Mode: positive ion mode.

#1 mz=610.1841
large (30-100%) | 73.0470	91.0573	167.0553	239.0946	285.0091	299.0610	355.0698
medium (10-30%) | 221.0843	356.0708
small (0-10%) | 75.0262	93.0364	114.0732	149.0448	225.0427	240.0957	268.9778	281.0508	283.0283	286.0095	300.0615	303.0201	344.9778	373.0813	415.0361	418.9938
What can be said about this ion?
Likely siloxane background ion. tR 640 s.

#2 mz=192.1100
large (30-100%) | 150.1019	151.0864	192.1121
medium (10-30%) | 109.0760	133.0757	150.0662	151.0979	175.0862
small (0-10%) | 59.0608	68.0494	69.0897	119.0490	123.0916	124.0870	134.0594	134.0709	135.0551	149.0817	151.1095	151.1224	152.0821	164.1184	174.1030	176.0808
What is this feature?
Not annotated. tR 639 s.

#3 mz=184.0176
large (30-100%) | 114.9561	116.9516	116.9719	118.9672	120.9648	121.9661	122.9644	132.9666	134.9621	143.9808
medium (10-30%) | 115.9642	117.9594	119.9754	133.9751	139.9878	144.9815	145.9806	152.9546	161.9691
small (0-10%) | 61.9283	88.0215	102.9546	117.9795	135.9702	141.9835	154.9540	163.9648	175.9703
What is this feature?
Likely inorganic or metal-containing ion. tR 639 s.

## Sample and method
Source given for the study: food fermentation metagenome
Instrument: Q Exactive
Preparation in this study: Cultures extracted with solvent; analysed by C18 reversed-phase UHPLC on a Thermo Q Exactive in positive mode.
Method: C18 RP-UHPLC positive, Q Exactive
Data set: cheese cultures - Jan 2018
